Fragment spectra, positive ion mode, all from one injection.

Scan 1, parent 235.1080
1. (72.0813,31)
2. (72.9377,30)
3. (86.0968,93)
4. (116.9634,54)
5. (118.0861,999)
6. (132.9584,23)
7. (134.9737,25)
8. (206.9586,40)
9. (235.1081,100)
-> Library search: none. No formula scored well. Small ions: 86.0968 C5H12N+. The spectrum may be mixed. Eluted at 1.6 min. Collision energy 40.

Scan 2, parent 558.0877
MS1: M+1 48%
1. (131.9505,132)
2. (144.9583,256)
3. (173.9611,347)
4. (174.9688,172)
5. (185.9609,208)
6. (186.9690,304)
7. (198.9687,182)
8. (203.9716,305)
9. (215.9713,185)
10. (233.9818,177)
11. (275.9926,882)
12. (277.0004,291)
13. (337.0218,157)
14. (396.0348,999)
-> Likely inorganic or metal-containing ion. Estimated probability 0.80. Eluted at 1.6 min. Collision energy 40.

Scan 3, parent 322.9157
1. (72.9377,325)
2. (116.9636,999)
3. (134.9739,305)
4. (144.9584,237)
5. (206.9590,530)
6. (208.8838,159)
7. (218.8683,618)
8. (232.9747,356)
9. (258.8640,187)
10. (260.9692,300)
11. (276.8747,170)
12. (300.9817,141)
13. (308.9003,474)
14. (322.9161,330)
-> Likely inorganic or metal-containing ion. Estimated probability 0.80. The spectrum may be mixed. Eluted at 1.7 min. Collision energy 40.

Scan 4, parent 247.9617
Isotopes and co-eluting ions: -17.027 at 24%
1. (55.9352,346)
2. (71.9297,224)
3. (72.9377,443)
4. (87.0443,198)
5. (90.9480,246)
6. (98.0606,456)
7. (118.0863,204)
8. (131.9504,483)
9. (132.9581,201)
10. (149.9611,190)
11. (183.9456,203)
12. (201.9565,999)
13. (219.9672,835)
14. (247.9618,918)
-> Likely inorganic or metal-containing ion. Estimated probability 0.80. Eluted at 1.7 min. Collision energy 40.

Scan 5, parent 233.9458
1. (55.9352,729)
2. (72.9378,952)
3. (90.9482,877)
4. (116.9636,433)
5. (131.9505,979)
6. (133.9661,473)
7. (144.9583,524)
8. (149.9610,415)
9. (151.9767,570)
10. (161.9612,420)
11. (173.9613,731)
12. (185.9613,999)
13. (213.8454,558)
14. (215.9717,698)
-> Likely inorganic or metal-containing ion. Estimated probability 0.80. The spectrum may be mixed. Eluted at 1.6 min. Collision energy 40.

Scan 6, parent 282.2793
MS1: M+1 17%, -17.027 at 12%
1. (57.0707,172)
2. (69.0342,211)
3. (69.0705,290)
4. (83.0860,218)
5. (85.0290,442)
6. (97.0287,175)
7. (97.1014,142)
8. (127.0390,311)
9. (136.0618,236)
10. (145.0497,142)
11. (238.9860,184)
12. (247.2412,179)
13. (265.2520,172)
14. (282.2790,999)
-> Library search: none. No formula scored well. Small ions: 97.1014 C7H13+, 83.0860 C6H11+, 69.0705 C5H9+, 69.0342 C4H5O+, 57.0707 C4H9+. Eluted at 1.7 min. Collision energy 40.

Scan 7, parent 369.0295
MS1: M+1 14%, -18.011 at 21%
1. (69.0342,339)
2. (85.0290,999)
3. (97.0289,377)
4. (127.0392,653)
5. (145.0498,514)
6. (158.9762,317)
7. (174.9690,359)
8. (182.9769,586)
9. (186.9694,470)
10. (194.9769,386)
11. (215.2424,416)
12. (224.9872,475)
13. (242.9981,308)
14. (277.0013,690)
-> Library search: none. No formula scored well. Small ions: 127.0392 C6H7O3+, 97.0289 C5H5O2+, 85.0290 C4H5O2+, 69.0342 C4H5O+. Eluted at 1.6 min. Collision energy 40.

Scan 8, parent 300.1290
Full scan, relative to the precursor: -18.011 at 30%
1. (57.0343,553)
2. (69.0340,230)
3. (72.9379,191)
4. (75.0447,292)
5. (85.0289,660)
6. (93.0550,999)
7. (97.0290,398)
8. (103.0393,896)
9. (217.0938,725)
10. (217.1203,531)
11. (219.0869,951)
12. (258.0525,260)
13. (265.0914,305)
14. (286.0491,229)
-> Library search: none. No formula scored well. Precursor loses H2O + NH3 to 265.0914. Small ions: 103.0393 C4H7O3+, 97.0290 C5H5O2+, 93.0550 C3H9O3+, 85.0289 C4H5O2+, 75.0447 C3H7O2+, 69.0340 C4H5O+, 57.0343 C3H5O+. Eluted at 1.7 min. Collision energy 40.

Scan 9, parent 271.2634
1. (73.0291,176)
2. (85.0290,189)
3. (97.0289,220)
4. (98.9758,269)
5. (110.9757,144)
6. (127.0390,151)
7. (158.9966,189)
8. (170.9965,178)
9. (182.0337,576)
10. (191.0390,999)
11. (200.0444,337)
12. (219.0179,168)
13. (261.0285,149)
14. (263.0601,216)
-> Ion formula probably C17H35O2+. The call may need more than this one scan. Some main peaks are unassigned, so the spectrum may be mixed. The spectrum may be mixed. Eluted at 1.7 min. Collision energy 40.

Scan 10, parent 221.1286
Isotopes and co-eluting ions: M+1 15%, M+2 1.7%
1. (55.9352,6)
2. (58.0658,285) (C3H8N+)
3. (72.9378,12)
4. (74.0608,13) (C3H8NO+)
5. (90.9482,9)
6. (104.1074,45)
7. (116.9636,29)
8. (134.9735,14)
9. (146.0598,7)
10. (148.0758,13) (C9H10NO+)
11. (160.0756,20) (C10H10NO+)
12. (206.9585,11)
13. (216.7653,9)
14. (221.1283,999) (C12H17N2O2+ (precursor))
-> Likely formula C12H16N2O2 ([M+H]+, ion C12H17N2O2+). Estimated probability 0.80. Eluted at 1.7 min. Collision energy 40.
Chance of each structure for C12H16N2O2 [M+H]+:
  O=c1cccc2n1CC1CC2CN(CO)C1, p=0.46
  C[N+]1([O-])CC2CC(C1)c1cccc(=O)n1C2, p=0.03
  other, p=0.51

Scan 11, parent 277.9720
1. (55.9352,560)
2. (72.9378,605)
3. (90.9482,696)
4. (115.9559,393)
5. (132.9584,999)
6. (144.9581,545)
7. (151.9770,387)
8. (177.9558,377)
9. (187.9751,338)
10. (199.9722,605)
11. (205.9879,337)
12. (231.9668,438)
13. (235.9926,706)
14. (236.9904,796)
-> Likely inorganic or metal-containing ion. Estimated probability 0.80. The spectrum may be mixed. Eluted at 1.7 min. Collision energy 40.

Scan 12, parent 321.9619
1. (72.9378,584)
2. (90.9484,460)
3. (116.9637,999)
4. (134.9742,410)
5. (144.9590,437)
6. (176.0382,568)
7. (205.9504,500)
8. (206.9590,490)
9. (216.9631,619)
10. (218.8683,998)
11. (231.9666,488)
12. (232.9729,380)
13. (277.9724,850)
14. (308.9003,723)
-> Likely inorganic or metal-containing ion. Estimated probability 0.80. Eluted at 1.7 min. Collision energy 40.

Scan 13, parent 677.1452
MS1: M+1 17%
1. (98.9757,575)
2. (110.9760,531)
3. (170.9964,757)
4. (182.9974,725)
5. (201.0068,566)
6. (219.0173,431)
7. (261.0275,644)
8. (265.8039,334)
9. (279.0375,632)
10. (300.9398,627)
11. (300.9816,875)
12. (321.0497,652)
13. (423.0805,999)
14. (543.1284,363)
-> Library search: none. Ranked ion formulas (unconfirmed): C21H35N4O17P2+, score 0.47. Eluted at 1.7 min. Collision energy 40.

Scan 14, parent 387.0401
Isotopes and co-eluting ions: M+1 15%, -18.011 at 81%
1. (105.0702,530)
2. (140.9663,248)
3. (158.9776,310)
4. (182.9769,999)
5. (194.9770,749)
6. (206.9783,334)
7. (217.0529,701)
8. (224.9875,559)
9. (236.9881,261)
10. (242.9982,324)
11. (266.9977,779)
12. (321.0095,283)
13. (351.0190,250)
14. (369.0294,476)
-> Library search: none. No formula scored well. Precursor loses H2O to 369.0294, 2 H2O to 351.0190, C6H10O5 to 224.9875, C6H12O6 to 206.9783. Small ions: 105.0702 C8H9+. Eluted at 1.6 min. Collision energy 40.

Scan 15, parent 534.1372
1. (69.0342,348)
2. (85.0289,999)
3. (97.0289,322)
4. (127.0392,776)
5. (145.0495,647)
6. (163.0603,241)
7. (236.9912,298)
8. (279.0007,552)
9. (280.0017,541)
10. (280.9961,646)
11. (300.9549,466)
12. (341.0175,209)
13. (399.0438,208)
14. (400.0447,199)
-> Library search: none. No formula scored well. Small ions: 127.0392 C6H7O3+, 97.0289 C5H5O2+, 85.0289 C4H5O2+, 69.0342 C4H5O+. The spectrum may be mixed. Eluted at 1.7 min. Collision energy 40.

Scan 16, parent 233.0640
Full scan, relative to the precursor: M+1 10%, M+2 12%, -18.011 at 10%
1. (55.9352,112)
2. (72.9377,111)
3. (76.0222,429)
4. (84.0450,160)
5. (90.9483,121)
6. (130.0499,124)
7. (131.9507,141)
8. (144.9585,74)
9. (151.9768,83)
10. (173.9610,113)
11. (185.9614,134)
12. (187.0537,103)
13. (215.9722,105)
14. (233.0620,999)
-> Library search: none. No formula scored well. Small ions: 130.0499 C5H8NO3+, 84.0450 C4H6NO+. Commonly read as 84.0450 (glutamate or glutamine fragment), though other structures fit. Eluted at 1.6 min. Collision energy 40.

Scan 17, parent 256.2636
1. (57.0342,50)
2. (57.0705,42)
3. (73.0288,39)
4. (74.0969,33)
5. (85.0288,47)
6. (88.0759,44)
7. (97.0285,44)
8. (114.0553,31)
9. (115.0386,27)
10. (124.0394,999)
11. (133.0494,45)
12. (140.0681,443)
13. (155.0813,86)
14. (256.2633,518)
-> Ion formula probably C16H34NO+. The call may need more than this one scan. Some main peaks are unassigned, so the spectrum may be mixed. The spectrum may be mixed. Eluted at 1.7 min. Collision energy 40.

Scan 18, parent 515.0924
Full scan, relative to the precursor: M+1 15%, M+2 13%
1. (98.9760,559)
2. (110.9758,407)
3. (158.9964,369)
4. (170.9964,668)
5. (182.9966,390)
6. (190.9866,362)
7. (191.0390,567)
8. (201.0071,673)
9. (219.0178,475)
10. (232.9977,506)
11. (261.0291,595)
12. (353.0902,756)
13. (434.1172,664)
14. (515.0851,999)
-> Likely metal adduct ion. Estimated probability 0.57. Eluted at 1.6 min. Collision energy 40.

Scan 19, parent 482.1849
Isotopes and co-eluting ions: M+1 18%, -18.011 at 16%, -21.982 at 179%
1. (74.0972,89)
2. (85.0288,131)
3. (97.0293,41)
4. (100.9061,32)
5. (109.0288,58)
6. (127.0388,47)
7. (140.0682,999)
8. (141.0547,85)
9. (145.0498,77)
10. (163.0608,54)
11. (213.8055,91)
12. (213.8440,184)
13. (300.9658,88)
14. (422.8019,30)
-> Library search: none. Ranked ion formulas (unconfirmed): C17H33NNaO13+, score 0.59. If right, neutral C17H33NO13, [M+Na]+. Assuming C17H33NNaO13+: fragments: 163.0608 C6H11O5+, 145.0498 C6H9O4+, 141.0547 C7H9O3+, 140.0682 C5H11NNaO2+, 127.0388 C6H7O3+, 109.0288 C6H5O2+, 97.0293 C5H5O2+, 85.0288 C4H5O2+, 74.0972 C4H12N+. Eluted at 1.6 min. Collision energy 40.

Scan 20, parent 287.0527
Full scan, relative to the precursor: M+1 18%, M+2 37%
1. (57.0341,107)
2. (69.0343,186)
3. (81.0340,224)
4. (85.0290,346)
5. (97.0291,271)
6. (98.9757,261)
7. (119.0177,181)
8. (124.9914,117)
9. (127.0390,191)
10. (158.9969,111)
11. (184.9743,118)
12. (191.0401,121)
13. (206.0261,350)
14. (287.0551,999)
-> Ion formula probably C10H16KO7+. Another ion of the same compound would help confirm this. Eluted at 1.7 min. Collision energy 40.

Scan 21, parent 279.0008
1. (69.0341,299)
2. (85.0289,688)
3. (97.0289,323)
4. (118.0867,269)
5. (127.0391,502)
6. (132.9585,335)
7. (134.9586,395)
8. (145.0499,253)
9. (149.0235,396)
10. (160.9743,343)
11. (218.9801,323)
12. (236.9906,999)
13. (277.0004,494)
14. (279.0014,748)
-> Likely metal adduct ion. Estimated probability 0.56. The spectrum may be mixed. Eluted at 1.6 min. Collision energy 40.

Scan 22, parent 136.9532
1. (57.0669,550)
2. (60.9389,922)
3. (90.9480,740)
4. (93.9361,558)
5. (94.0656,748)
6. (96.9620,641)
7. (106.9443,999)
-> Likely inorganic or metal-containing ion. Estimated probability 0.80. The spectrum may be mixed. Eluted at 1.6 min. Collision energy 40.

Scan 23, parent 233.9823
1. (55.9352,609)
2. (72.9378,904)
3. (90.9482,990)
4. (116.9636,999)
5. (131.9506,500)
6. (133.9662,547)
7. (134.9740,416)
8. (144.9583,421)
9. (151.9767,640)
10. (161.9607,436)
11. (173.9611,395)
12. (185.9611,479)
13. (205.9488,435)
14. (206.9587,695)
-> Likely inorganic or metal-containing ion. Estimated probability 0.80. The spectrum may be mixed. Eluted at 1.7 min. Collision energy 40.

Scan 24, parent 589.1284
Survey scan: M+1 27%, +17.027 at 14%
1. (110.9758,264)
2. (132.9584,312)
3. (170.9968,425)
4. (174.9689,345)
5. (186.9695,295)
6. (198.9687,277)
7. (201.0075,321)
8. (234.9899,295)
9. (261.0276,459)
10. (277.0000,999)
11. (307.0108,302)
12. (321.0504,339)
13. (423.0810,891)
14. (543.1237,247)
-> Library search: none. No formula scored well. Precursor loses CH2O2 to 543.1237. Eluted at 1.6 min. Collision energy 40.

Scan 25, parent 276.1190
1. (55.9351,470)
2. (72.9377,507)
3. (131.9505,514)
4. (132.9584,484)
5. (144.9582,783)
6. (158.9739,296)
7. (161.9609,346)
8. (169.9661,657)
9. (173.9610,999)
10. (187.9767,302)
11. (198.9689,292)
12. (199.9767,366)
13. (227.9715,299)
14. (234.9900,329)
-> Likely inorganic or metal-containing ion. Estimated probability 0.80. The spectrum may be mixed. Eluted at 1.7 min. Collision energy 40.

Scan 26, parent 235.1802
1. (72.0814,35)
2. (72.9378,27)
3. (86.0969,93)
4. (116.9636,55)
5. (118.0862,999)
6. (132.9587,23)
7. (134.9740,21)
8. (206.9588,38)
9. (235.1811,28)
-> Ion formula probably C14H23N2O+. A better scan would help confirm this. Some main peaks are unassigned, so the spectrum may be mixed. The spectrum may be mixed. Eluted at 1.6 min. Collision energy 40.

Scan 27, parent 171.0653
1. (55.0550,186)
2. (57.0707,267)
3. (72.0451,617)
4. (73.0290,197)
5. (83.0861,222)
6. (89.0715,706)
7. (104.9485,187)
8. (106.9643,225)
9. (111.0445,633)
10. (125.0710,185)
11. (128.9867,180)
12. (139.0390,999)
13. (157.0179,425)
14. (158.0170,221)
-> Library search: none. No formula scored well. Precursor loses CH4O to 139.0390, C2H4O2 to 111.0445. Small ions: 111.0445 C6H7O2+, 89.0715 C3H9N2O+, 83.0861 C6H11+, 73.0290 C3H5O2+, 57.0707 C4H9+, 55.0550 C4H7+. The spectrum may be mixed. Eluted at 1.7 min. Collision energy 40.

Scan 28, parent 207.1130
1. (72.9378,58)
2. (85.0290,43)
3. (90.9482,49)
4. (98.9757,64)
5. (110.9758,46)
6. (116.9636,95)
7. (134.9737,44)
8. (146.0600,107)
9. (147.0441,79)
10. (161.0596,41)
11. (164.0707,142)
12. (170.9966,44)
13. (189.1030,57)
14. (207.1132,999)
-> Likely formula C11H14N2O2 ([M+H]+, ion C11H15N2O2+). The spectrum may be mixed. Eluted at 1.7 min. Collision energy 40.

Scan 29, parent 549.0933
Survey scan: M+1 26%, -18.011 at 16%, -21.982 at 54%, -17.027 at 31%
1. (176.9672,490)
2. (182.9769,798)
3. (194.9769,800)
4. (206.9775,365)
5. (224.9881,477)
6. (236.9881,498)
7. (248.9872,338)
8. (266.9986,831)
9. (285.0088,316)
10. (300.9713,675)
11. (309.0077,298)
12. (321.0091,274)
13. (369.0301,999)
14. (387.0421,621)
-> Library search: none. No formula scored well. Precursor loses C6H10O5 to 387.0421, C6H12O6 to 369.0301, C12H20O10 to 224.9881. Eluted at 1.6 min. Collision energy 40.

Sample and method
Organism or sample type: Triticum aestivum
MS platform: Thermo Q Exactive HF-X Orbitrap
Material: grain
Strain: Zhengmai 7698
Extract: 80% methanol
Method: positive polarity, C18
Sample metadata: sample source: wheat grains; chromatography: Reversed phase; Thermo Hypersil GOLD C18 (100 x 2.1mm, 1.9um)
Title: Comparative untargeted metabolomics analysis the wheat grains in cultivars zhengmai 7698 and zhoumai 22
